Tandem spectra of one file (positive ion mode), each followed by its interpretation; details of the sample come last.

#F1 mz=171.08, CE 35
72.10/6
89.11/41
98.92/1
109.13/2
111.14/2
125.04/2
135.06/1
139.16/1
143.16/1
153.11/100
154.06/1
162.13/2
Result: Tentative composition C7H11N2O3+. A better scan would help confirm this. It comes off at 632 s.

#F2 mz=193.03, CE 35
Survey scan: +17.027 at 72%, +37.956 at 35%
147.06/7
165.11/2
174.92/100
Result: Ion formula C6H9O7+; adduct and structure open. A better scan would help confirm this. It comes off at 610 s.

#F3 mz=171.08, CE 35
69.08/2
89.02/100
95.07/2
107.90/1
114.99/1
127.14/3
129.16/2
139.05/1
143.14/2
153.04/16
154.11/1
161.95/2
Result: Tentative composition C7H11N2O3+. Estimated probability 0.68. It comes off at 577 s.

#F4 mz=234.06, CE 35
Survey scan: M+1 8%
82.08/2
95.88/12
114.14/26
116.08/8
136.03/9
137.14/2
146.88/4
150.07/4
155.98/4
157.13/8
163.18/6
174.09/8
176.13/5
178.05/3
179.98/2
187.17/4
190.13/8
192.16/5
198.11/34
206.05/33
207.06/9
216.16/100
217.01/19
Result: Tentative composition C8H12NO7+. This ion alone may not settle the call. It comes off at 610 s.

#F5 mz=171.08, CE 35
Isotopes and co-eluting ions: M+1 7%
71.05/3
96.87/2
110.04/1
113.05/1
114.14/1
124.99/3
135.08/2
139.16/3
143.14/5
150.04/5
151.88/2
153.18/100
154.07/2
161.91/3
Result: Tentative composition C7H11N2O3+. A better scan would help confirm this. It comes off at 630 s.

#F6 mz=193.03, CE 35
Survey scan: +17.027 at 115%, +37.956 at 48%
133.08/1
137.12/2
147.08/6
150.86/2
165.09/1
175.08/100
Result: Ion formula C6H9O7+; adduct and structure open. A better scan would help confirm this. It comes off at 607 s.

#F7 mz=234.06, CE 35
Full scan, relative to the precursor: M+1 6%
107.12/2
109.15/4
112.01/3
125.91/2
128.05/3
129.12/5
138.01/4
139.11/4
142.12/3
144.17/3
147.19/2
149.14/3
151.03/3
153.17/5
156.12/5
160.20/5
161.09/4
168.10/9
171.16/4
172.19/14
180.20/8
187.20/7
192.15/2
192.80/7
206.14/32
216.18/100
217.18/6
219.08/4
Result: Tentative composition C8H12NO7+. This ion alone may not settle the call. It comes off at 615 s.

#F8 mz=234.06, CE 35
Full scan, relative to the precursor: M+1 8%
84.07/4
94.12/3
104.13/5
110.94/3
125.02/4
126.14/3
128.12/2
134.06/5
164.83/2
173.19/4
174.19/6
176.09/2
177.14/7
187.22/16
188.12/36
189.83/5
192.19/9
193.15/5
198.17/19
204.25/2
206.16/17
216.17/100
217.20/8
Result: Tentative composition C8H12NO7+. This ion alone may not settle the call. It comes off at 606 s.

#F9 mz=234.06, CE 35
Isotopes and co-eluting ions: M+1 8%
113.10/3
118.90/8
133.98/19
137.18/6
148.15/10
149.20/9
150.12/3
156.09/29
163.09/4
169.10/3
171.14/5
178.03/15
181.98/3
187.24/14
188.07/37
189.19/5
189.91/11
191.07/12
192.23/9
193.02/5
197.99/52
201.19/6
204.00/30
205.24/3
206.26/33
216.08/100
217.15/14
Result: Tentative composition C8H12NO7+. This ion alone may not settle the call. It comes off at 613 s.

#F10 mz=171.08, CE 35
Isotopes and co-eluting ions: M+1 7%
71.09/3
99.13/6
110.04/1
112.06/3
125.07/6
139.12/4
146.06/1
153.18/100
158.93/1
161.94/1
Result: Tentative composition C7H11N2O3+. A better scan would help confirm this. It comes off at 628 s.

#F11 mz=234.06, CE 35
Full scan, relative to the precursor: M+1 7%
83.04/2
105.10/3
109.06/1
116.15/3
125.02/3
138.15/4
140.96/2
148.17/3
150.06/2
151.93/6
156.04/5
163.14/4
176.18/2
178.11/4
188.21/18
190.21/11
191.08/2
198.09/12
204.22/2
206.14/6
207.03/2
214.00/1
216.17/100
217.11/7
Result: Tentative composition C8H12NO7+. This ion alone may not settle the call. It comes off at 608 s.

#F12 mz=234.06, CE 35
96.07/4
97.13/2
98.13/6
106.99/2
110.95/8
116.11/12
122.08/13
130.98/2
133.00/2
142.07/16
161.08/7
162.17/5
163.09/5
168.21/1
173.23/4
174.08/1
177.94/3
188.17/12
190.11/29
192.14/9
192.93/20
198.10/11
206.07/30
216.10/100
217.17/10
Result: Tentative composition C8H12NO7+. This ion alone may not settle the call. It comes off at 619 s.

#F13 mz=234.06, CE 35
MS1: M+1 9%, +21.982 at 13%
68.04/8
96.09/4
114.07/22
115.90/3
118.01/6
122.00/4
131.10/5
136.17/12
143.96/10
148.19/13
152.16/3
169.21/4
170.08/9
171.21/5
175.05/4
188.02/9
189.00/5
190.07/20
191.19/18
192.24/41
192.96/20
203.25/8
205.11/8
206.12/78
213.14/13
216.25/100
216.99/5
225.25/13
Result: Tentative composition C8H12NO7+. This ion alone may not settle the call. It comes off at 621 s.

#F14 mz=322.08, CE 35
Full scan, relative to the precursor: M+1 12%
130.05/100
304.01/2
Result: Tentative composition C11H16NO10+. Estimated probability 0.54. It comes off at 612 s.

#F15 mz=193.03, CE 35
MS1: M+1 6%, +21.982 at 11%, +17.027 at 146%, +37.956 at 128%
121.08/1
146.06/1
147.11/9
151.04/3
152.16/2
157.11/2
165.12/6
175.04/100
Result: Tentative composition C6H9O7+. A better scan would help confirm this. It comes off at 504 s.

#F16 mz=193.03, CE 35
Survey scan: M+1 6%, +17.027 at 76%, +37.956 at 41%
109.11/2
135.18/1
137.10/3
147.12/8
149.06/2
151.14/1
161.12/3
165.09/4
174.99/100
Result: Tentative composition C6H9O7+. A better scan would help confirm this. It comes off at 614 s.

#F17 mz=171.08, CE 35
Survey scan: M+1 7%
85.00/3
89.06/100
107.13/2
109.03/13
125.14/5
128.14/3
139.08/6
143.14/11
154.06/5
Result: Tentative composition C7H11N2O3+. Estimated probability 0.59. It comes off at 609 s.

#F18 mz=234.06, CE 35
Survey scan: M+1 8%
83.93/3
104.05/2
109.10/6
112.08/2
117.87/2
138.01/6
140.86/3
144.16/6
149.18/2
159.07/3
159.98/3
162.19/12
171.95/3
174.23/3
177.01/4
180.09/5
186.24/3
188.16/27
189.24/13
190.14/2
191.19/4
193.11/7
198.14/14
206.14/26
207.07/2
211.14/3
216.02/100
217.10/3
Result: Tentative composition C8H12NO7+. This ion alone may not settle the call. It comes off at 611 s.

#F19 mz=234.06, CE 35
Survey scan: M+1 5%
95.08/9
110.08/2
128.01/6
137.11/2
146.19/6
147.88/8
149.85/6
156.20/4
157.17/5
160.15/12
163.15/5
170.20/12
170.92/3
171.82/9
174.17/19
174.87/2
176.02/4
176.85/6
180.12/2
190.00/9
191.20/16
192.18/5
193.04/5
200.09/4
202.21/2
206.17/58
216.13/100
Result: Tentative composition C8H12NO7+. This ion alone may not settle the call. It comes off at 617 s.

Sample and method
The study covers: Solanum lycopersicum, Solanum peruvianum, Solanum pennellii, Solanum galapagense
Instrument: LTQ-FT (Thermo Fisher Scientific)
Sample metadata: cultivar: Micro-Tom; organism: Solanum lycopersicum; tissue: fruit
Study: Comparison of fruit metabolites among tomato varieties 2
